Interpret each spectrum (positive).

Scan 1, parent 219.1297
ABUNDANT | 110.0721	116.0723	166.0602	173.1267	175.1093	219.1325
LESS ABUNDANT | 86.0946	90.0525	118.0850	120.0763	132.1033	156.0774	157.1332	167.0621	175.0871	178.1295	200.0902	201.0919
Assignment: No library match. No confident formula. Small ions: 86.0946 C5H12N+. Commonly read as 86.0946 (leucine or isoleucine immonium), though other structures fit. Retention time: 49 s.

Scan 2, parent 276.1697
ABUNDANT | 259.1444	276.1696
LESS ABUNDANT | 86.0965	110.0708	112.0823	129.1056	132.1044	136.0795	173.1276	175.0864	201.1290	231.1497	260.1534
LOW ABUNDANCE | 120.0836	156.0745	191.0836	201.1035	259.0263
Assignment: Best ion formula, uncertain: C15H22N3O2+. Retention time: 50 s.
Fragment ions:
  m/z 276.1696 precursor
  m/z 259.1444 C15H19N2O2+
  m/z 231.1497 C14H19N2O+
  m/z 201.1290 C14H17O+
  m/z 201.1035 C12H13N2O+
  m/z 175.0864 C10H11N2O+
  m/z 173.1276 C8H17N2O2+
  m/z 110.0708 C5H8N3+
  m/z 86.0965 C5H12N+
Structure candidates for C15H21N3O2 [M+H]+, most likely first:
  15% 5-Hydroxyprimaquine, COc1cc(NC(C)CCCN)c2ncccc2c1O
  85% something else

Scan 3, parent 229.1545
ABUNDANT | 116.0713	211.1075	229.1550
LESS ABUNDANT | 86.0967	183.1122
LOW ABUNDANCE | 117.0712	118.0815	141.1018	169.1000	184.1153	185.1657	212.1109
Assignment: Best ion formula, uncertain: C11H21N2O3+. Retention time: 55 s.
Fragment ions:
  m/z 229.1550 precursor
  m/z 183.1122 C9H15N2O2+
  m/z 141.1018 C7H13N2O+
  m/z 116.0713 C5H10NO2+
  m/z 86.0967 C5H12N+
Structure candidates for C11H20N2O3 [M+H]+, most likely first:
  13% H-Ile-Pro-OH, CCC(C)C(N)C(=O)N1CCCC1C(=O)O
  11% Leucylproline, CC(C)CC(N)C(=O)N1CCCC1C(=O)O
  76% something else

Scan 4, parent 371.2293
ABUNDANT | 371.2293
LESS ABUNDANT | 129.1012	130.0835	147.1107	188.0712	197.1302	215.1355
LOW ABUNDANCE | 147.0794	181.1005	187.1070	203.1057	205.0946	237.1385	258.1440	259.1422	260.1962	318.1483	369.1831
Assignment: Best ion formula, uncertain: C17H31N4O5+. A better scan would help confirm this. Retention time: 56 s.
Fragment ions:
  m/z 371.2293 precursor
  m/z 260.1962 C12H26N3O3+
  m/z 258.1440 C11H20N3O4+
  m/z 237.1385 C16H17N2+
  m/z 203.1057 C13H15O2+
  m/z 188.0712 C11H10NO2+
  m/z 187.1070 C8H15N2O3+
  m/z 181.1005 C14H13+
  m/z 147.1107 C6H15N2O2+
  m/z 147.0794 C10H11O+
  m/z 129.1012 C6H13N2O+

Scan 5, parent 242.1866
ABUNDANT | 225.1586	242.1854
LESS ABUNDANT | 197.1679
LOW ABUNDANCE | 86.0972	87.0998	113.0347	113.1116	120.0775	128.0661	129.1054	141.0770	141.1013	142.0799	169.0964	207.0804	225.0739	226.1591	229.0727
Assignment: Best ion formula, uncertain: C12H24N3O2+. A better scan would help confirm this. Retention time: 56 s.
Fragment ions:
  m/z 242.1854 precursor
  m/z 225.1586 C12H21N2O2+
  m/z 169.0964 C8H13N2O2+
  m/z 141.1013 C7H13N2O+
  m/z 120.0775 C3H10N3O2+
  m/z 113.0347 C4H5N2O2+
  m/z 86.0972 C5H12N+

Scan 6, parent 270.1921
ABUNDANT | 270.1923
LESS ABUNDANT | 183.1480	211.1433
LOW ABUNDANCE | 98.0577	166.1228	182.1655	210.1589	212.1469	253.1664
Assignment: [M+H]+ of C12H23N5O2; a weak lead is cyclo(L-Leu-Arg), CC(C)CC1NC(=O)C(CCCNC(=N)N)NC1=O or something close to it. Likely class: Carboxylic acids and derivatives. Retention time: 59 s.
Fragment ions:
  m/z 270.1923 precursor
  m/z 253.1664 C12H21N4O2+
  m/z 211.1433 C11H19N2O2+
  m/z 183.1480 C10H19N2O+
  m/z 166.1228 C10H16NO+
Structure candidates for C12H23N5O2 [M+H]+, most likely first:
  36% cyclo(L-Leu-Arg), CC(C)CC1NC(=O)C(CCCNC(=N)N)NC1=O
  8% CCC(C)C1NC(=O)C(CCCNC(=N)N)NC1=O (in silico)
  56% something else

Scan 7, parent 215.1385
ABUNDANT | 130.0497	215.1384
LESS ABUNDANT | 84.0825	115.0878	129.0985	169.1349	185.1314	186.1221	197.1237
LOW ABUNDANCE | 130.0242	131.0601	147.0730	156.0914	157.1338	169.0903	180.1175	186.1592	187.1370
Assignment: Ion C10H19N2O3+, likely [M+H]+ of C10H18N2O3; structure open. Retention time: 60 s.
Fragment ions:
  m/z 215.1384 precursor
  m/z 169.1349 C9H17N2O+
  m/z 157.1338 C8H17N2O+
  m/z 131.0601 C8H7N2+
  m/z 130.0497 C5H8NO3+
  m/z 115.0878 C5H11N2O+
  m/z 84.0825 C5H10N+

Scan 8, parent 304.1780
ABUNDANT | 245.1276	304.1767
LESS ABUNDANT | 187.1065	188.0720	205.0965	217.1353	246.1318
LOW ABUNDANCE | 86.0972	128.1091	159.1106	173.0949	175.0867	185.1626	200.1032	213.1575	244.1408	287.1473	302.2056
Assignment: [M+H]+ of C15H21N5O2; a weak lead is N=C(N)NCCCC1NC(=O)C(Cc2ccccc2)NC1=O or something close to it. Retention time: 62 s.
Fragment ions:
  m/z 304.1767 precursor
  m/z 287.1473 C15H19N4O2+
  m/z 245.1276 C14H17N2O2+
  m/z 217.1353 C13H17N2O+
  m/z 205.0965 C11H13N2O2+
  m/z 188.0720 C11H10NO2+
  m/z 175.0867 C10H11N2O+
  m/z 173.0949 C12H13O+
  m/z 86.0972 C5H12N+
Structure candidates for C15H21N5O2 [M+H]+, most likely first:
  62% N=C(N)NCCCC1NC(=O)C(Cc2ccccc2)NC1=O
  38% something else

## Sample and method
Sample origin: Staphylococcus epidermidis
Instrument: maXis
This injection: medium: Tryptic Soy Broth; material: bacterial culture supernatant extract; extract: methanol; setting: healthy human skin isolate
Title: Staphylococcus healthy skin isolates
